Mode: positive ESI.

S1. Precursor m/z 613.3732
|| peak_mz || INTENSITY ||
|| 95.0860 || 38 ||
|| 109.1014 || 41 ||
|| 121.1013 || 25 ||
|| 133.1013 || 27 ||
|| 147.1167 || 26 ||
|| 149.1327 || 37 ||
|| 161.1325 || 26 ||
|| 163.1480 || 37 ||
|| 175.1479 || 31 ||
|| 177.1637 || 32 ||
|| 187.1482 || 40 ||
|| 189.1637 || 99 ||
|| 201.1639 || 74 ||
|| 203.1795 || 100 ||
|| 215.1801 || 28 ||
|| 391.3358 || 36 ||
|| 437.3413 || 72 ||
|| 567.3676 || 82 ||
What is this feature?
Tentatively CC1(C)CCC2(C(=O)O)CCC3(C)C(=CCC4C5(C)CCC(OC6OC(C(=O)O)C(O)C(O)C6O)C(C)(CO)C5CCC43C)C2C1 or a related isomer (C36H56O10, [M+H-2H2O]+). It comes off at 6.4 min.
Fragment ions: m/z 567.3676 C35H51O6+ loss of CH2O2; m/z 437.3413 C30H45O2+; m/z 391.3358 C29H43+; m/z 215.1801 C16H23+; m/z 187.1482 C14H19+; m/z 177.1637 C13H21+; m/z 175.1479 C13H19+; m/z 163.1480 C12H19+; m/z 147.1167 C11H15+; m/z 133.1013 C10H13+; m/z 121.1013 C9H13+; m/z 109.1014 C8H13+; m/z 95.0860 C7H11+

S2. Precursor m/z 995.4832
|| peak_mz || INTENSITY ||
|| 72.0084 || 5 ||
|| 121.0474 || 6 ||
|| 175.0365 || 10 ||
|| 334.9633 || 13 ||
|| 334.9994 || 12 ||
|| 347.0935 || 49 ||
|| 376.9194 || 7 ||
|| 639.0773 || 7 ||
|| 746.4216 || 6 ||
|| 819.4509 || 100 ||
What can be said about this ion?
Ion formula probably C48H76NaO20+. It comes off at 5.2 min.
Fragment ions: m/z 819.4509 C42H68NaO14+; m/z 175.0365 C8H8NaO3+
Possible structures for C48H76O20 [M+Na]+ (probability): 9% CC1(C)CCC2(C(=O)OC3OC(COC4OC(CO)C(O)C(O)C4O)C(O)C(O)C3O)CCC3(C)C(=CCC4C5(C)CCC(OC6OC(CO)C(O)C(O)C6O)C(C)(C(=O)O)C5CCC43C)C2C1; 4% CC1(C)CCC2(C(=O)OC3OC(COC4OC(CO)C(O)C(O)C4O)C(O)C(O)C3O)CCC3(C)C(=CCC4C5(C)CCC(OC6OC(C(=O)O)C(O)C(O)C6O)C(C)(CO)C5CCC43C)C2C1 (in silico); 4% CC1(C)CCC2(C(=O)OC3OC(CO)C(O)C(O)C3O)CCC3(C)C(=CCC4C5(C)CCC(OC6OC(CO)C(O)C(OC7OC(C(=O)O)C(O)C(O)C7O)C6O)C(C)(CO)C5CCC43C)C2C1; 83% something else

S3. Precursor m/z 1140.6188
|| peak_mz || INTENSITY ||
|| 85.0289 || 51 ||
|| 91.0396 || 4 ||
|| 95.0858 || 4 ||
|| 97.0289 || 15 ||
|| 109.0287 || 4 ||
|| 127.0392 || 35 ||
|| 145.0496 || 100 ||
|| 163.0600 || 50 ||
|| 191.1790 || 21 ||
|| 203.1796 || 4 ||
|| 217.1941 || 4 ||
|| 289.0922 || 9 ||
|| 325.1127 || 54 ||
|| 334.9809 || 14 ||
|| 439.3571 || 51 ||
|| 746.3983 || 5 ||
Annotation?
C54H94NO24+; most likely C54H90O24 as [M+NH4]+. No structure assigned. It comes off at 5.3 min.
Fragment ions: m/z 746.3983 C36H60NO15+; m/z 439.3571 C30H47O2+; m/z 325.1127 C12H21O10+; m/z 289.0922 C12H17O8+; m/z 191.1790 C14H23+; m/z 163.0600 C6H11O5+; m/z 145.0496 C6H9O4+; m/z 127.0392 C6H7O3+; m/z 97.0289 C5H5O2+; m/z 85.0289 C4H5O2+
Possible structures for C54H90O24 [M+NH4]+ (probability): 5% Notoginsenoside B, C=C(C)C(=O)CCC(C)(OC1OC(COC2OC(CO)C(O)C(O)C2O)C(O)C(O)C1O)C1CCC2(C)C1C(O)CC1C3(C)CCC(OC4OC(CO)C(O)C(O)C4OC4OC(CO)C(O)C(O)C4O)C(C)(C)C3CCC12C; 5% CC(CCC(OC1OC(COC2OC(CO)C(O)C(O)C2O)C(O)C(O)C1OC1OC(CO)C(O)C(O)C1O)C(C)(C)O)C1CCC2(C)C3CC=C4C(CCC(OC5OC(CO)C(O)C(O)C5O)C4(C)C)C3(C)C(=O)CC12C; 90% something else

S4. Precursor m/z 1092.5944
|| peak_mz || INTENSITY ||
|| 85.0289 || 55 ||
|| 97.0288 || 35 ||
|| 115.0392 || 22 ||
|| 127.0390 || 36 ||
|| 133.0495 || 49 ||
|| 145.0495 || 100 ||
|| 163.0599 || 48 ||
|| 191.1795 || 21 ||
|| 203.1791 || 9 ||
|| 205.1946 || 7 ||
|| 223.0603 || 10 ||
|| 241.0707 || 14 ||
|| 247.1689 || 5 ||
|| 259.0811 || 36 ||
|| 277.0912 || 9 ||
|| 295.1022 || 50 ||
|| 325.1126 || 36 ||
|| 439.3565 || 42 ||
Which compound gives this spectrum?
Tentatively CC1(C)CCC2(C(=O)OC3OC(CO)C(O)C(O)C3O)CCC3(C)C(=CCC4C5(C)CCC(OC6OC(CO)C(O)C(OC7OC(CO)C(O)C(O)C7OC7OCC(O)C(O)C7O)C6O)C(C)(C)C5CCC43C)C2C1 or a related isomer (C53H86O22, [M+NH4]+). It comes off at 7.1 min.
Fragment ions: m/z 439.3565 C30H47O2+; m/z 325.1126 C12H21O10+; m/z 295.1022 C11H19O9+; m/z 277.0912 C11H17O8+; m/z 259.0811 C11H15O7+; m/z 247.1689 C16H23O2+; m/z 241.0707 C11H13O6+; m/z 223.0603 C11H11O5+; m/z 205.1946 C15H25+; m/z 191.1795 C14H23+; m/z 163.0599 C6H11O5+; m/z 145.0495 C6H9O4+; m/z 133.0495 C5H9O4+; m/z 127.0390 C6H7O3+; m/z 115.0392 C5H7O3+; m/z 97.0288 C5H5O2+; m/z 85.0289 C4H5O2+

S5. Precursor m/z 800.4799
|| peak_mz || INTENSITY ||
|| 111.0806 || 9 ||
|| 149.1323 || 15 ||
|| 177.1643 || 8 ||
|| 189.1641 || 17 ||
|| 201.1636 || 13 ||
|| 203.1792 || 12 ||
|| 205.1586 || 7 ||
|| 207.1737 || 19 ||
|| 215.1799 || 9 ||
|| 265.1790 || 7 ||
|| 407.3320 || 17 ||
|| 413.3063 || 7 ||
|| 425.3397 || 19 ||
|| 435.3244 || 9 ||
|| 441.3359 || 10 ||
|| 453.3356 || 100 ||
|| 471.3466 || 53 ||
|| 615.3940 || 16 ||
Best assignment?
Tentatively Ilekudinoside D, CC1CCC2(C(=O)OC3OC(CO)C(O)C(O)C3O)CCC3(C)C(=CCC4C5(C)CCC(OC6OCC(O)C(O)C6O)C(C)(CO)C5CCC43C)C2C1(C)O or a related isomer (C41H66O14, [M+NH4]+). Likely class: Prenol lipids. It comes off at 5.0 min.
Fragment ions: m/z 615.3940 C29H59O13+; m/z 471.3466 C30H47O4+; m/z 453.3356 C30H45O3+; m/z 441.3359 C29H45O3+; m/z 435.3244 C30H43O2+; m/z 425.3397 C29H45O2+; m/z 413.3063 C27H41O3+; m/z 407.3320 C29H43O+; m/z 265.1790 C16H25O3+; m/z 215.1799 C16H23+; m/z 207.1737 C14H23O+; m/z 205.1586 C14H21O+; m/z 177.1643 C13H21+; m/z 111.0806 C7H11O+

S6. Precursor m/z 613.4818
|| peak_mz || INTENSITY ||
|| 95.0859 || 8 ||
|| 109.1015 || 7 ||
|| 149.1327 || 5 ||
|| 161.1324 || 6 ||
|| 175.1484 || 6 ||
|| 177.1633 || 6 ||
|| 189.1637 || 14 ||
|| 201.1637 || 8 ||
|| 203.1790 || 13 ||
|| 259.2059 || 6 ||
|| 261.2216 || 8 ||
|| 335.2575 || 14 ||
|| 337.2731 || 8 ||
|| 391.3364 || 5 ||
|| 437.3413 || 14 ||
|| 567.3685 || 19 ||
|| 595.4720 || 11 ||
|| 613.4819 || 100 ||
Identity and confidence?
Composition C39H65O5+; not identified further. It comes off at 6.5 min.
Fragment ions: m/z 613.4819 precursor; m/z 595.4720 C39H63O4+ loss of H2O; m/z 437.3413 C30H45O2+; m/z 391.3364 C29H43+; m/z 337.2731 C21H37O3+; m/z 335.2575 C21H35O3+; m/z 261.2216 C18H29O+; m/z 259.2059 C18H27O+; m/z 177.1633 C13H21+; m/z 175.1484 C13H19+; m/z 109.1015 C8H13+; m/z 95.0859 C7H11+

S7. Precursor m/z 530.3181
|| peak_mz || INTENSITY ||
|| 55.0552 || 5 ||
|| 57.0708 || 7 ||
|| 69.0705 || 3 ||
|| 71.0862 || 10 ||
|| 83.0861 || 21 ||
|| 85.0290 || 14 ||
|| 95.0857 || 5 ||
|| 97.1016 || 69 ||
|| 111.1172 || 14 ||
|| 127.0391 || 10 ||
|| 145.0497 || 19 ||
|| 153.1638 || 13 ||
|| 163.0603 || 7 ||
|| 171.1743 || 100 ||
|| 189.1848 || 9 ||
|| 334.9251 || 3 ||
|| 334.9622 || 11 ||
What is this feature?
Ranked ion formulas (unconfirmed): C23H48NO12+ (score 0.50, explains 82%). Top candidate: [M+NH4]+ of C23H44O12. Under C23H48NO12+: assigned ions: 189.1848 C11H25O2+, 171.1743 C11H23O+, 163.0603 C6H11O5+, 153.1638 C11H21+, 145.0497 C6H9O4+, 127.0391 C6H7O3+, 111.1172 C8H15+, 97.1016 C7H13+, 95.0857 C7H11+, 85.0290 C4H5O2+, 83.0861 C6H11+, 71.0862 C5H11+, 57.0708 C4H9+, 55.0552 C4H7+. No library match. It comes off at 4.6 min.

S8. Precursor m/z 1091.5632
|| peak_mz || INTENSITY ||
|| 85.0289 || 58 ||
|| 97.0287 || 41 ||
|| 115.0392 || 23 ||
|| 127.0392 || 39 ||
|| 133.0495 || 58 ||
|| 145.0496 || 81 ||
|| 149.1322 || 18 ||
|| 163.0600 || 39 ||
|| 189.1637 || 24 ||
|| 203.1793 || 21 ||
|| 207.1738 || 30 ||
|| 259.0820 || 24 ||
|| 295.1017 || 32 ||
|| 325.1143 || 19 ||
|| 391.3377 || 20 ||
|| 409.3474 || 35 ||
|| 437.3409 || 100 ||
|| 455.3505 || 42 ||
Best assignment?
Tentatively CC1(C)CCC2(C(=O)OC3OC(COC4OC(CO)C(O)C(O)C4O)C(O)C(O)C3O)CCC3(C)C(=CCC4C5(C)CCC(OC6OC(CO)C(O)C(OC7OCC(O)C(O)C7O)C6O)C(C)(CO)C5CCC43C)C2C1 or a related isomer (C53H86O23, [M+H]+). Likely class: Prenol lipids. It comes off at 5.7 min.
Fragment ions: m/z 455.3505 C30H47O3+; m/z 437.3409 C30H45O2+; m/z 409.3474 C29H45O+; m/z 391.3377 C29H43+; m/z 325.1143 C12H21O10+; m/z 295.1017 C11H19O9+; m/z 259.0820 C11H15O7+; m/z 207.1738 C14H23O+; m/z 163.0600 C6H11O5+; m/z 145.0496 C6H9O4+; m/z 133.0495 C5H9O4+; m/z 127.0392 C6H7O3+; m/z 115.0392 C5H7O3+; m/z 97.0287 C5H5O2+; m/z 85.0289 C4H5O2+

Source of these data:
Organism or sample type: Aralia nudicaulis
Instrument: Orbitrap Fusion
Material: stem
Setting: botanical garden, adult live plants
Study: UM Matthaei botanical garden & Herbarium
Keywords: Plant peptides
MassIVE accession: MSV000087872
